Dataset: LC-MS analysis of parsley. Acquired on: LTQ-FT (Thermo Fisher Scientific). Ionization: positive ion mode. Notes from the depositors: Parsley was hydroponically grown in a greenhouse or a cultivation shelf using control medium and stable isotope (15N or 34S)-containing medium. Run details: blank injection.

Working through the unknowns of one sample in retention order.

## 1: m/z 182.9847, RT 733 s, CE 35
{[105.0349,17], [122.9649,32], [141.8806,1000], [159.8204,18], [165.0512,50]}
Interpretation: Reads as inorganic or metal-containing ion.

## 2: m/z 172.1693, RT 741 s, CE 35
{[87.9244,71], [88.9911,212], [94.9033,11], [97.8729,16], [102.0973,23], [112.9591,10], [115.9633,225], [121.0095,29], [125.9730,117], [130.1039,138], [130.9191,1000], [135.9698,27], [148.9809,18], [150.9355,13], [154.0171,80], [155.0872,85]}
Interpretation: Ion formula probably C10H22NO+. Much of the strong signal is not assigned to this ion. The spectrum may be mixed.

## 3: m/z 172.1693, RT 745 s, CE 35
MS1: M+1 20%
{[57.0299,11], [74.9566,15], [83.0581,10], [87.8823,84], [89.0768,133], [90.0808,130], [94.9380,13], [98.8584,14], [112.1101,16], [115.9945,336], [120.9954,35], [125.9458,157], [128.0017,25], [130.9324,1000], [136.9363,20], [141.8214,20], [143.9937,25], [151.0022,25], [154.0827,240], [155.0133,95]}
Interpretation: Ion formula probably C10H22NO+. This scan alone may not settle the call. Much of the strong signal is not assigned to this ion.

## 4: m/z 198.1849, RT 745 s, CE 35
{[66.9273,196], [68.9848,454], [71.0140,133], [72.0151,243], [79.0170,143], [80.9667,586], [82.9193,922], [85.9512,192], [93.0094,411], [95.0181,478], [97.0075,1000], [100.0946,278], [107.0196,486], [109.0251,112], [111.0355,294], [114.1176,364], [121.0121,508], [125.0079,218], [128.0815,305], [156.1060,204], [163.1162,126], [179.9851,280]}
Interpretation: Ion formula probably C12H24NO+. Much of the strong signal is not assigned to this ion.

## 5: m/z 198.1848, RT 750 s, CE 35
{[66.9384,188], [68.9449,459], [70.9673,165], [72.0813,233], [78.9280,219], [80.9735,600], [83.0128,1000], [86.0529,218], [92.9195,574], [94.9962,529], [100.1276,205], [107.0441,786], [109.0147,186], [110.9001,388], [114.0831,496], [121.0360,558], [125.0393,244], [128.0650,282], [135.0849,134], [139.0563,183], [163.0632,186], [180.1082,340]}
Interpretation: Formula: undetermined. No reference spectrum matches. The spectrum may be mixed.

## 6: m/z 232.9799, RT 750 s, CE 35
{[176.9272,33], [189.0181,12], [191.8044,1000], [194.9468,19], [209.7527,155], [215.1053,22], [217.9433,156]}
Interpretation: Reads as inorganic or metal-containing ion. This scan alone may not settle the call.

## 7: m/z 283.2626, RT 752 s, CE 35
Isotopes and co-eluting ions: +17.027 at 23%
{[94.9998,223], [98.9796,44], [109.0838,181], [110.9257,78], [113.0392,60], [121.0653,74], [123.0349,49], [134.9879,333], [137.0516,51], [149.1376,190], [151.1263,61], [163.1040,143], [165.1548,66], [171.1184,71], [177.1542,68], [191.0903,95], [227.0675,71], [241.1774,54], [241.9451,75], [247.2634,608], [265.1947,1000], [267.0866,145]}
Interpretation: Formula: undetermined. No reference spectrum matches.

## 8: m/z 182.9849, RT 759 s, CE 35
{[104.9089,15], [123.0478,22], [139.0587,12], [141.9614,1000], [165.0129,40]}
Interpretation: Reads as inorganic or metal-containing ion.

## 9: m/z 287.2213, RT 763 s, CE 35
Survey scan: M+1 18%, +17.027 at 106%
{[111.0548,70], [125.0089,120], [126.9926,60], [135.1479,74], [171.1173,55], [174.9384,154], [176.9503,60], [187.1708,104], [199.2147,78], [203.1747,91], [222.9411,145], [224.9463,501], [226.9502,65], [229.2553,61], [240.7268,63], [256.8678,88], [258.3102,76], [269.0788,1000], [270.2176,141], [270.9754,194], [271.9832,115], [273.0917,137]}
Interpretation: Formula: undetermined. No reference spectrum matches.

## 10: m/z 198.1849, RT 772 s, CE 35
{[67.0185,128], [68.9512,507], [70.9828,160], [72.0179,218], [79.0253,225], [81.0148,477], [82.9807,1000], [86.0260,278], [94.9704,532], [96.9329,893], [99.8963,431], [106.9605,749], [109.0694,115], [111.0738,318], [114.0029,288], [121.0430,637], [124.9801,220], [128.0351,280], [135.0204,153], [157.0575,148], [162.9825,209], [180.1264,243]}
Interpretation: Ion formula probably C12H24NO+. Much of the strong signal is not assigned to this ion.

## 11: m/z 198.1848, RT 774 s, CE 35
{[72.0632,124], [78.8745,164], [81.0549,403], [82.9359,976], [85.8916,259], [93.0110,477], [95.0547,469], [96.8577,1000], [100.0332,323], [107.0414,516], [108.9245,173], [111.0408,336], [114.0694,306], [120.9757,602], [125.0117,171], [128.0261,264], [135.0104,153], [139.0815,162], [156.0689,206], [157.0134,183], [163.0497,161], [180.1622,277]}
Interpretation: Ion formula probably C12H24NO+. Much of the strong signal is not assigned to this ion.

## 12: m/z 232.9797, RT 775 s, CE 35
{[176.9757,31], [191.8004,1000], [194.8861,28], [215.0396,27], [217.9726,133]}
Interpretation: Reads as inorganic or metal-containing ion. This scan alone may not settle the call.

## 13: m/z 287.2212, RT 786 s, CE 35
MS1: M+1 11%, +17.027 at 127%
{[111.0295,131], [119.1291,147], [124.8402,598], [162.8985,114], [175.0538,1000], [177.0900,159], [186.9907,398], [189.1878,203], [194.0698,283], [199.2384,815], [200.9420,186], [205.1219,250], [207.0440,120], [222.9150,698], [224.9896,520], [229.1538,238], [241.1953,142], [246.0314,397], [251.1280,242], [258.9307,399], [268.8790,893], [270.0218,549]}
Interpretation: Formula: undetermined. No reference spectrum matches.

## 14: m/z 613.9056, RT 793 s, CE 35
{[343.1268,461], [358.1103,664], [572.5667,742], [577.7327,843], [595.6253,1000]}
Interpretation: Reads as inorganic or metal-containing ion. The spectrum may be mixed.

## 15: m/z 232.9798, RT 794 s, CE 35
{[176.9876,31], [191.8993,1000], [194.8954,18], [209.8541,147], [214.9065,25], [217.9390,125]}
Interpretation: Reads as inorganic or metal-containing ion.

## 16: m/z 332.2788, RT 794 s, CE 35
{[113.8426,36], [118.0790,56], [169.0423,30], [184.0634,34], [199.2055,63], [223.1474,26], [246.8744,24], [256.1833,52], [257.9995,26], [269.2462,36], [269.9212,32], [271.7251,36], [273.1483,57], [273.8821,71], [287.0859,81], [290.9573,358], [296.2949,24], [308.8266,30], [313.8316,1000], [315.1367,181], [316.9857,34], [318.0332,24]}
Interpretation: Ion formula probably C18H38NO4+. Much of the strong signal is not assigned to this ion.

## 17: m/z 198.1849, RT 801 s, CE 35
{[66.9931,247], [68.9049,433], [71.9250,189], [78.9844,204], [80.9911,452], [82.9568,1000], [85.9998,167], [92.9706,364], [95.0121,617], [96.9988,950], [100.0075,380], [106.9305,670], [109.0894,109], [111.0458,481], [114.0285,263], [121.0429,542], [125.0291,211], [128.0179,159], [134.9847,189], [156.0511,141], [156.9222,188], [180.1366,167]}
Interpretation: Ion formula probably C12H24NO+. Much of the strong signal is not assigned to this ion.

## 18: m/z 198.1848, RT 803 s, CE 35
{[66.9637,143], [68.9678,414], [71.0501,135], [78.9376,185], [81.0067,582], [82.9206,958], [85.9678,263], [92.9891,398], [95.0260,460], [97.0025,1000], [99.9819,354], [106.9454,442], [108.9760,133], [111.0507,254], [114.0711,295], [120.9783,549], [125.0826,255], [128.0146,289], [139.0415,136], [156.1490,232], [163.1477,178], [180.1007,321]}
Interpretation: Formula: undetermined. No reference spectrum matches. The spectrum may be mixed.

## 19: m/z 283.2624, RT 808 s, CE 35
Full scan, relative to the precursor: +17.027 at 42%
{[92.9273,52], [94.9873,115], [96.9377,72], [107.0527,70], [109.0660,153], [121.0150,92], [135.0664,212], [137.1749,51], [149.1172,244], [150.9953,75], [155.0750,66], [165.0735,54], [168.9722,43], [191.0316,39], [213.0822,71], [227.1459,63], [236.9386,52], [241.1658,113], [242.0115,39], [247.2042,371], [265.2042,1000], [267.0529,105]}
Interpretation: Formula: undetermined. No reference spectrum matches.

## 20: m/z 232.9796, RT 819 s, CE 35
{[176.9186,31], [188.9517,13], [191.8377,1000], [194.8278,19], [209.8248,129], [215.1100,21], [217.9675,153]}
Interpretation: Reads as inorganic or metal-containing ion. This scan alone may not settle the call.

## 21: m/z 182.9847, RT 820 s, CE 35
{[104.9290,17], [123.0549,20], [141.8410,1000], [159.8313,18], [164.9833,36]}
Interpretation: Reads as inorganic or metal-containing ion.

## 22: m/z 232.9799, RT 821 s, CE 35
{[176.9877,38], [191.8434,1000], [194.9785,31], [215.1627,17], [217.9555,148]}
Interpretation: Reads as inorganic or metal-containing ion. This scan alone may not settle the call.
